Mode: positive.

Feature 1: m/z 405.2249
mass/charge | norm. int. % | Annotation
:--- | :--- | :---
405.225 | 100 | C21H34NaO6+ precursor
387.214 | 10 | C21H32NaO5+
388.217 | 1 | 
ID: Ion C21H34NaO6+, likely [M+Na]+ of C21H34O6; structure open. It comes off at 3.0 min.
Ranked candidates for C21H34O6 [M+Na]+: Sarcostin, CC(O)C1(O)CCC2(O)C3(O)CC=C4CC(O)CCC4(C)C3CC(O)C12C 0.16; CC(O)C1(O)CCC2(O)C3CC=C4CC(O)CCC4(C)C3C(O)C2(O)C1C 0.03; other 0.81

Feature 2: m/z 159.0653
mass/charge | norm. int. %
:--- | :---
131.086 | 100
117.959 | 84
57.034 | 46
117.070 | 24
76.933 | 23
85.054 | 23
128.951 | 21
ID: Reads as inorganic or metal-containing ion. A better scan would help confirm this. It comes off at 3.0 min.

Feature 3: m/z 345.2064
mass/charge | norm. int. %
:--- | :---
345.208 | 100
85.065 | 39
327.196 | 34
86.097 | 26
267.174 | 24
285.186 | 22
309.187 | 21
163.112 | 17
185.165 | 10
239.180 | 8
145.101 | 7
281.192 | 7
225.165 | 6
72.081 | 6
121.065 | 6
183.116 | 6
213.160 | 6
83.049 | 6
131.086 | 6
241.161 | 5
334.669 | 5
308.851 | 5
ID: Mass differences fit H2O to 327.196, 2 H2O to 309.187, C2H4O2 to 285.186. Low-mass fragments fit 163.112 C11H15O+, 145.101 C11H13+, 131.086 C10H11+, 121.065 C8H9O+, 86.097 C5H12N+, 85.065 C5H9O+, 83.049 C5H7O+, 72.081 C4H10N+. Commonly read as 86.097 (leucine or isoleucine immonium), though other structures fit. It comes off at 2.9 min.

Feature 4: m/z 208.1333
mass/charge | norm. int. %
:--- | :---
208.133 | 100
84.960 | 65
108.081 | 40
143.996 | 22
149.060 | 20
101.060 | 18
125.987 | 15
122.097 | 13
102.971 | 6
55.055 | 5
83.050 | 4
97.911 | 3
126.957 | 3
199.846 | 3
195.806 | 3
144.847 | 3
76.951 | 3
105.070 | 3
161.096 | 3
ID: Composition C12H18NO2+; not identified further. A better scan would help confirm this. It comes off at 3.1 min.

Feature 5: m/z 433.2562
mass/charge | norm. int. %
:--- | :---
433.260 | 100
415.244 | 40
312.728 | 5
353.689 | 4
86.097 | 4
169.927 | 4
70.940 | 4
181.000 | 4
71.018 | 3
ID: Low-mass fragments fit 86.097 C5H12N+. It comes off at 3.1 min.

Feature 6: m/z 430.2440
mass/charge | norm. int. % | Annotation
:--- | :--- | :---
216.123 | 100 | C10H18NO4+
159.065 | 32 | C7H11O4+ (piece *CCOC(=O)CCC(=O)OC)
123.117 | 29 | C9H15+
430.242 | 29 | C21H36NO8+ precursor
84.081 | 14 | C5H10N+ tetrahydropyridinium (piperidine type)
81.070 | 10 | C6H9+
86.096 | 7 | C5H12N+
102.092 | 7 | C5H12NO+
217.125 | 6 | 
99.044 | 6 | C5H7O2+
213.095 | 6 | 
137.965 | 6 | 
70.065 | 6 | C4H8N+
56.018 | 5 | 
ID: Likely COC(=O)CCC(=O)OCCN1C(C)(C)CC(OC(=O)CCC(=O)OC)CC1(C)C (C21H35NO8, [M+H]+). It comes off at 3.1 min.
Ranked candidates for C21H35NO8 [M+H]+: COC(=O)CCC(=O)OCCN1C(C)(C)CC(OC(=O)CCC(=O)OC)CC1(C)C 0.76; other 0.24

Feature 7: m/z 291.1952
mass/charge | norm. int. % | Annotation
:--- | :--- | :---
166.086 | 100 | 
291.195 | 76 | C18H27O3+ precursor
135.080 | 66 | C9H11O+
273.185 | 32 | C18H25O2+
109.065 | 26 | C7H9O+
217.159 | 15 | C15H21O+
145.101 | 13 | C11H13+
131.086 | 13 | C10H11+
107.085 | 12 | C8H11+
149.096 | 12 | C10H13O+
91.054 | 10 | C7H7+
93.070 | 10 | C7H9+
105.070 | 9 | C8H9+
57.034 | 8 | C3H5O+
129.071 | 7 | C10H9+
55.055 | 7 | C4H7+
157.101 | 7 | C12H13+
238.790 | 6 | 
ID: Best ion formula, uncertain: C18H27O3+. It comes off at 3.1 min.

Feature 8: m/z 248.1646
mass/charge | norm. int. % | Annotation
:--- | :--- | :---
248.163 | 100 | C15H22NO2+ precursor
148.112 | 58 | C10H14N+
230.129 | 19 | 
101.060 | 15 | C5H9O2+
55.055 | 15 | C4H7+
185.106 | 4 | 
83.049 | 4 | C5H7O+
154.847 | 3 | 
95.118 | 3 | 
ID: Best ion formula, uncertain: C15H22NO2+. It comes off at 2.8 min.

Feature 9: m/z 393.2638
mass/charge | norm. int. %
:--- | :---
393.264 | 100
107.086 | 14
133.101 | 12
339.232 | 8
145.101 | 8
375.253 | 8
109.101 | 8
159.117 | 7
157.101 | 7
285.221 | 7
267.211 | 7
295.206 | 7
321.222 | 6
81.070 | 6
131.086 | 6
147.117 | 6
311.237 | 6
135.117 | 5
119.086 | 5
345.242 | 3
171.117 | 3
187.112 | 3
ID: Mass differences fit H2O to 375.253, 3 H2O to 339.232. Low-mass fragments fit 171.117 C13H15+, 159.117 C12H15+, 157.101 C12H13+, 147.117 C11H15+, 145.101 C11H13+, 135.117 C10H15+, 133.101 C10H13+, 131.086 C10H11+, 119.086 C9H11+, 109.101 C8H13+, 107.086 C8H11+, 81.070 C6H9+. It comes off at 3.1 min.

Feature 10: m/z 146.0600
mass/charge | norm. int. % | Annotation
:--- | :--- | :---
118.065 | 100 | C8H8N+
146.060 | 37 | C9H8NO+ precursor
122.019 | 32 | 
123.964 | 22 | 
105.070 | 20 | 
91.054 | 7 | C7H7+
84.081 | 7 | 
119.069 | 5 | 
121.967 | 4 | 
105.954 | 2 | 
ID: Composition C9H8NO+; not identified further. A better scan would help confirm this. It comes off at 3.0 min.

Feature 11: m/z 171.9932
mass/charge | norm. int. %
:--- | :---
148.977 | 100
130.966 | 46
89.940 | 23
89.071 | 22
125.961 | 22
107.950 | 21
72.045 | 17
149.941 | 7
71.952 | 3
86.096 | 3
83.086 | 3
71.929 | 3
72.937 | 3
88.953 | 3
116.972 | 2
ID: Reads as inorganic or metal-containing ion. It comes off at 2.8 min.

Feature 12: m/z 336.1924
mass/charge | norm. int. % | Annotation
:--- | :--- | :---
336.191 | 100 | C17H26N3O4+ precursor
290.186 | 20 | C16H24N3O2+
101.060 | 10 | C5H9O2+
166.086 | 8 | C9H12NO2+
204.125 | 7 | C12H16N2O+•
ID: Ion C17H26N3O4+, likely [M+H]+ of C17H25N3O4; structure open. A better scan would help confirm this. It comes off at 2.9 min.
Ranked candidates for C17H25N3O4 [M+H]+: Ile-Gly-Phe, CCC(C)C(N)C(=O)NCC(=O)NC(Cc1ccccc1)C(=O)O 0.42; Leu-Gly-Phe, CC(C)CC(N)C(=O)NCC(=O)NC(Cc1ccccc1)C(=O)O 0.11; other 0.47

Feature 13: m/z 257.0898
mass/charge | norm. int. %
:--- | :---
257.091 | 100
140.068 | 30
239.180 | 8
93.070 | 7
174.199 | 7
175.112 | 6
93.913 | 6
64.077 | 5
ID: Composition C12H14N2NaO3+; not identified further. Another ion of the same compound would help confirm this. It comes off at 2.9 min.

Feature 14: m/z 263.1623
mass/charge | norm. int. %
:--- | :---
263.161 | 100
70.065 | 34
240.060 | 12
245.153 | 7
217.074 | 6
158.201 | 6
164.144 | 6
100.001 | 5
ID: Mass differences fit H2O to 245.153. Low-mass fragments fit 70.065 C4H8N+. Commonly read as 70.065 (proline immonium), though other structures fit. It comes off at 3.0 min.

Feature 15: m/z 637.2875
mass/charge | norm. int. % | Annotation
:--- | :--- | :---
311.139 | 100 | C18H19N2O3+
164.071 | 77 | C9H10NO2+
452.220 | 70 | 
166.087 | 63 | C9H12NO2+
339.136 | 34 | C22H17N3O+•
140.071 | 31 | C7H10NO2+
313.155 | 27 | C18H21N2O3+
337.119 | 27 | C19H17N2O4+
312.145 | 25 | C15H22NO6+
338.126 | 12 | C19H18N2O4+•
148.076 | 10 | C9H10NO+
453.224 | 10 | 
136.075 | 9 | C8H10NO+
124.076 | 9 | C7H10NO+
313.119 | 8 | C17H17N2O4+
287.141 | 8 | 
305.152 | 8 | 
332.782 | 7 | 
478.200 | 7 | C31H28NO4+
597.939 | 7 | 
178.882 | 6 | 
297.122 | 6 | C17H17N2O3+
ID: Best ion formula, uncertain: C33H41N4O9+. It comes off at 3.1 min.

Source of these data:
Organism: Rattus norvegicus
Mass spectrometer: Q Exactive
Extract: 50% MeOH
Method: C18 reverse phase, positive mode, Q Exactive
Setting: site MI
Material: cecum
Dataset: CMI - SEED - Cecum Metabolomics
Tags: rat, cecum, SEED, CMI
